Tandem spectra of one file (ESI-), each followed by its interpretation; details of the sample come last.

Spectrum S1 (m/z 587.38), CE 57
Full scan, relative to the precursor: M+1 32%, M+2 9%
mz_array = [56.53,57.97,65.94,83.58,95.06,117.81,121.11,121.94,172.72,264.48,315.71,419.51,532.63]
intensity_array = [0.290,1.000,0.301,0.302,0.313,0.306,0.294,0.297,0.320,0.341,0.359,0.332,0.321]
Best ion formula, uncertain: C33H55N4OS2-. This scan alone may not settle the call. Elutes at 22 s.

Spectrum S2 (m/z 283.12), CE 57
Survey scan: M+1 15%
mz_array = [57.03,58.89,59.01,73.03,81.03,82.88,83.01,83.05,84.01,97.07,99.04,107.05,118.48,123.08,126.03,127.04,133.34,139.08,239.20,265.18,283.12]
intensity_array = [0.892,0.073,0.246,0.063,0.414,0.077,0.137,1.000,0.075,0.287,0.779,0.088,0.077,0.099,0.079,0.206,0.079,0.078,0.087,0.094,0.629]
The ion is C14H19O6-. This scan alone may not settle the call. Elutes at 24 s.

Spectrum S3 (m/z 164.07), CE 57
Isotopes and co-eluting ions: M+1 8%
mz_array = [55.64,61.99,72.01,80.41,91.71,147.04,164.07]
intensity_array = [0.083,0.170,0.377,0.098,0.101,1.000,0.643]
The ion is C9H10NO2-. This scan alone may not settle the call. Elutes at 21 s.

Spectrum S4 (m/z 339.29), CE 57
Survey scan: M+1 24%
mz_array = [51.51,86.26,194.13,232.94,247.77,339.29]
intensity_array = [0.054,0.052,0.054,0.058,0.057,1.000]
Best ion formula, uncertain: C21H39O3-. This scan alone may not settle the call. Elutes at 23 s.

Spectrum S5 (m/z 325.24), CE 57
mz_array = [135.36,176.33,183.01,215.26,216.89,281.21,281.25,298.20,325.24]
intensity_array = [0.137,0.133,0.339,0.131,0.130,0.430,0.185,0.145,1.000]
The ion is C19H33O4-. This scan alone may not settle the call. The spectrum may be mixed. Elutes at 24 s.

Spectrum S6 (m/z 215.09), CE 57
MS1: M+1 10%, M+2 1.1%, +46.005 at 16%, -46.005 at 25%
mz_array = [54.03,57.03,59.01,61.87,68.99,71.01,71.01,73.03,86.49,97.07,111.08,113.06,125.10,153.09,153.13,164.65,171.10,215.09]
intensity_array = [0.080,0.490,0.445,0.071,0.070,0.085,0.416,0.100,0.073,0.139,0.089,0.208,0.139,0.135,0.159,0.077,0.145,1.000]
Best ion formula, uncertain: C10H15O5-. This ion alone may not settle the call. Elutes at 25 s.

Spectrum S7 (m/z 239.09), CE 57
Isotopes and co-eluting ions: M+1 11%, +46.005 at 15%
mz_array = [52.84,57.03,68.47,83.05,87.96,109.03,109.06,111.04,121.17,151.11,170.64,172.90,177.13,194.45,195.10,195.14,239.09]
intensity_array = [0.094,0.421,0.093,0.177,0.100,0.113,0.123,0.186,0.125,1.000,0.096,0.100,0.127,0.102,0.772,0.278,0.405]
The ion is C12H15O5-. This scan alone may not settle the call. Elutes at 25 s.

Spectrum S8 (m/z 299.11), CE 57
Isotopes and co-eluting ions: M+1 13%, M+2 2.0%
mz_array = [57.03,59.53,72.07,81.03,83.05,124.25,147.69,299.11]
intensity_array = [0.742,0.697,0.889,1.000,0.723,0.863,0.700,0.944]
The ion is C14H19O7-. This ion alone may not settle the call. Elutes at 24 s.

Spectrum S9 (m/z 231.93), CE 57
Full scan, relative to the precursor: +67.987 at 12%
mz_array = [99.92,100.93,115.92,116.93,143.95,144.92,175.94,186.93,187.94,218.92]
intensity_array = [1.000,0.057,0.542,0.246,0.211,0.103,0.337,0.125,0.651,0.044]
Likely inorganic or metal-containing ion. This scan alone may not settle the call. Elutes at 21 s.

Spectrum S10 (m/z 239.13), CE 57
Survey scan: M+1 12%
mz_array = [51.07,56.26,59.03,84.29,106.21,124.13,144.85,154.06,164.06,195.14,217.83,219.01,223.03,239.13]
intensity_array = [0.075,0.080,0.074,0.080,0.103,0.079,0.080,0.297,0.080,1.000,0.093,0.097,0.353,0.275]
Likely formula C13H20O4 ([M-H]-, ion C13H19O4-). This scan alone may not settle the call. Elutes at 23 s.
Structure candidates for C13H20O4 [M-H]-, most likely first: 0.18 CC(C)CC(=O)C1=C(O)C(CC(C)C)OC1=O; 0.82 none of these

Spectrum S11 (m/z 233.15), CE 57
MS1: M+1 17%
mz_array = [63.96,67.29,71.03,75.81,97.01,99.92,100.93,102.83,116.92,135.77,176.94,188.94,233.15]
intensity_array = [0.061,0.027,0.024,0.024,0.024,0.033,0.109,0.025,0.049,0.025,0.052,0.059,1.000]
Best ion formula, uncertain: C15H21O2-. This scan alone may not settle the call. Elutes at 22 s.

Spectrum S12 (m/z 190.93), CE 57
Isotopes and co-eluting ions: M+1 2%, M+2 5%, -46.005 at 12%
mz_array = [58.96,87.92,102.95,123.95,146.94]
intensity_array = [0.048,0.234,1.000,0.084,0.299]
Likely inorganic or metal-containing ion. This scan alone may not settle the call. Elutes at 20 s.

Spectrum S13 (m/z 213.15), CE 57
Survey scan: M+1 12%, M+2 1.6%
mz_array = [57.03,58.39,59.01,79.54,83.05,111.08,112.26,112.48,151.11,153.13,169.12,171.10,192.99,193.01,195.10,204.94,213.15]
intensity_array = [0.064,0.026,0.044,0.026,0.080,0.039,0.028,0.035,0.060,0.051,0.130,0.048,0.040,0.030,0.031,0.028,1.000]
Best ion formula, uncertain: C12H21O3-. This scan alone may not settle the call. Elutes at 25 s.

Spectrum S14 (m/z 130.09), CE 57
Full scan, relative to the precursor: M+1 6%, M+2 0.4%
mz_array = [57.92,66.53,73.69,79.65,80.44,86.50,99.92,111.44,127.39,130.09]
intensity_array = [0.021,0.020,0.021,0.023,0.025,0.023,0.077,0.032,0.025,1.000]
Best ion formula, uncertain: C6H12NO2-. This scan alone may not settle the call. Elutes at 20 s.

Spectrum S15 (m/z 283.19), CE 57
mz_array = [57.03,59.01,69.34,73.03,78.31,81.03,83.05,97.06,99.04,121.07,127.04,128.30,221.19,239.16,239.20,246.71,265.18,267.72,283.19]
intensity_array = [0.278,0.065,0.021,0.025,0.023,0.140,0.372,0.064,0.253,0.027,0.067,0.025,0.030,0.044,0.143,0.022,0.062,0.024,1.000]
The ion is C16H27O4-. This scan alone may not settle the call. The spectrum may be mixed. Elutes at 24 s.

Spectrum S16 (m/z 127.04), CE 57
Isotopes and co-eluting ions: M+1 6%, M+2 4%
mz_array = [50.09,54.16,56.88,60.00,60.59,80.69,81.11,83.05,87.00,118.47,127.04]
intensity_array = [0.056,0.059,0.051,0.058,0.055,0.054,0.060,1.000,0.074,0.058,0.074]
Best ion formula, uncertain: C6H7O3-. Possibly formed in the source. Elutes at 25 s.

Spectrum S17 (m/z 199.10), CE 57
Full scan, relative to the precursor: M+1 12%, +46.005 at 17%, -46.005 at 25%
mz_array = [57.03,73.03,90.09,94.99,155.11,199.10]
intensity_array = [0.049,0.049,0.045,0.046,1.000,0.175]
Best ion formula, uncertain: C10H15O4-. This ion alone may not settle the call. Elutes at 26 s.

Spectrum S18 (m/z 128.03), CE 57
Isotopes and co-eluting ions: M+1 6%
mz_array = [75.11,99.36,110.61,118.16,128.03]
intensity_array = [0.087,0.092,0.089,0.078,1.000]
The ion is C5H6NO3-. This scan alone may not settle the call. Elutes at 21 s.

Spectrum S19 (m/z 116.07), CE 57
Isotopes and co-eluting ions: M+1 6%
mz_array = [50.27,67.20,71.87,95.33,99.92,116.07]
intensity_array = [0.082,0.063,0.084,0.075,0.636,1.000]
The ion is C5H10NO2-. This scan alone may not settle the call. Elutes at 21 s.

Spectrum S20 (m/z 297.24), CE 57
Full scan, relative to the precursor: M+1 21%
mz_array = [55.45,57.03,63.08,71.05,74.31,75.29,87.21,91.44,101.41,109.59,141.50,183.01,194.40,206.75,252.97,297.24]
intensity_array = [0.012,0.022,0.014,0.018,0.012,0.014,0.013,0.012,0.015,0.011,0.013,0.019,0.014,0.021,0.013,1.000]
The ion is C18H33O3-. This scan alone may not settle the call. Elutes at 24 s.

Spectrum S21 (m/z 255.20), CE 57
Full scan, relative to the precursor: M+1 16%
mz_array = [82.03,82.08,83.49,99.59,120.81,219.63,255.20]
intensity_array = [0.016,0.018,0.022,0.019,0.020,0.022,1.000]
Best ion formula, uncertain: C15H27O3-. This scan alone may not settle the call. Elutes at 24 s.

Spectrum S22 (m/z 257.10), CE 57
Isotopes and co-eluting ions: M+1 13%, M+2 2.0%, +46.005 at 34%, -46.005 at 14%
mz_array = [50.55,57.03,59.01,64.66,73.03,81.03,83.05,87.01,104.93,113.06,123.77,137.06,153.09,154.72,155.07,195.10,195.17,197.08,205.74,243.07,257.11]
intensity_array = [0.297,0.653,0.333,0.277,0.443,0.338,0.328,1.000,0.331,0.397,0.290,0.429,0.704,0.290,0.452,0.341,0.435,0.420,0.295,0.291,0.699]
The ion is C12H17O6-. This ion alone may not settle the call. Elutes at 26 s.

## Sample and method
Mass spectrometer: Thermo Q Exactive HF hybrid Orbitrap
Run type: blank
Study: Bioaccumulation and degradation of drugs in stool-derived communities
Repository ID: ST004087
